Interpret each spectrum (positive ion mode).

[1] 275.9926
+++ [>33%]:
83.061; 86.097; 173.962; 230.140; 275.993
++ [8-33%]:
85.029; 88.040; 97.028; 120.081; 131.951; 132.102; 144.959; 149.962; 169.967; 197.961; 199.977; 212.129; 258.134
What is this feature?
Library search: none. No formula scored well. Low-mass fragments fit 85.029 C4H5O2+. Retention time: 29 s.

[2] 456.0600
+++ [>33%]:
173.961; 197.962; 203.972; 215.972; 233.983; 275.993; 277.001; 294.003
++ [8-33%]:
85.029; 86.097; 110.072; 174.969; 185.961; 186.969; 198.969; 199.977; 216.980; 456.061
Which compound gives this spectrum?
Likely inorganic or metal-containing ion. Retention time: 21 s.

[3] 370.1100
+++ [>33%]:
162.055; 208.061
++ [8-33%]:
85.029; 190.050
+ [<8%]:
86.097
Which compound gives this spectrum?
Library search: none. No formula scored well. Low-mass fragments fit 86.097 C5H12N+, 85.029 C4H5O2+. Retention time: 34 s.

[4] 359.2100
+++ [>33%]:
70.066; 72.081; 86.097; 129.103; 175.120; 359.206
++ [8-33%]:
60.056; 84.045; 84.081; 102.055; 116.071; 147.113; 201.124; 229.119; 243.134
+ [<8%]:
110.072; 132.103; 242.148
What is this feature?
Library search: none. No formula scored well. Low-mass fragments fit 147.113 C6H15N2O2+, 129.103 C6H13N2O+, 116.071 C5H10NO2+, 102.055 C4H8NO2+, 86.097 C5H12N+, 84.081 C5H10N+, 84.045 C4H6NO+, 72.081 C4H10N+, 70.066 C4H8N+. Often a marker: 86.097 (leucine or isoleucine immonium), 84.081 (lysine or pipecolate immonium), 70.066 (proline immonium); isomers are possible. Retention time: 137 s.

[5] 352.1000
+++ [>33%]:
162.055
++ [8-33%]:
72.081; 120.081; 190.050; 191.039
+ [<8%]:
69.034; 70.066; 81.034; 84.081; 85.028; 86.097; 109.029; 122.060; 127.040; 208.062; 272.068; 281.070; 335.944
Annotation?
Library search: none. No formula scored well. Low-mass fragments fit 127.040 C6H7O3+, 120.081 C8H10N+, 109.029 C6H5O2+, 86.097 C5H12N+, 85.028 C4H5O2+, 84.081 C5H10N+, 81.034 C5H5O+, 72.081 C4H10N+. Retention time: 32 s.

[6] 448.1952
+++ [>33%]:
259.120 [C13H15N4O2+ loss of C6H11N3O4]; 448.195 [precursor]
++ [8-33%]:
70.065 [C4H8N+]; 72.081 [C4H10N+]; 86.096 [C5H12N+]; 302.125 [C14H16N5O3+ loss of C5H10N2O3]; 406.170
+ [<8%]:
84.081 [C5H10N+]; 104.933; 154.116; 211.826; 244.167 [C11H22N3O3+]; 320.366; 413.877
Annotation?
Ion formula probably C19H26N7O6+. Likely class: Carboxylic acids and derivatives. Retention time: 34 s.
Possible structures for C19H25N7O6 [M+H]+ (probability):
NC1=NC2NCC(CNc3ccc(C(=O)NC(CCC(=O)O)C(=O)O)cc3)NC2C(=O)N1, p=0.33
something else, p=0.67

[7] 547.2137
+++ [>33%]:
188.071 [C11H10NO2+]
++ [8-33%]:
146.060 [C9H8NO+]; 205.097 [C11H13N2O2+]
+ [<8%]:
189.074
What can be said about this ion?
C22H32N6NaO9+; most likely C22H32N6O9 as [M+Na]+. No structure assigned. Another ion of the same compound would help confirm this. Retention time: 32 s.

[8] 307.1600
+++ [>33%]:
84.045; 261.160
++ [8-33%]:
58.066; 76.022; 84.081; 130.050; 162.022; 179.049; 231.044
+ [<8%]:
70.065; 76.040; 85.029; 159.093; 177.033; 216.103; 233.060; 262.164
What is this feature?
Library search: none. No formula scored well. Low-mass fragments fit 159.093 C10H11N2+, 130.050 C5H8NO3+, 85.029 C4H5O2+, 84.081 C5H10N+, 84.045 C4H6NO+, 76.040 C2H6NO2+, 70.065 C4H8N+, 58.066 C3H8N+. Often a marker: 84.081 (lysine or pipecolate immonium), 84.045 (glutamate or glutamine fragment); isomers are possible. Retention time: 23 s.

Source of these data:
Organism or sample type: Mus musculus
Acquired on: Q Exactive
Study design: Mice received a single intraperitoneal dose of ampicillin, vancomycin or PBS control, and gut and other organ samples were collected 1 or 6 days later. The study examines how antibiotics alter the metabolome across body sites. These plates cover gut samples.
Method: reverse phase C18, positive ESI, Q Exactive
Extract: methanol-water (1:1)
Material: stomach
Study: ABX 3D Mouse Plates 1-16
Keywords: 3DMouse
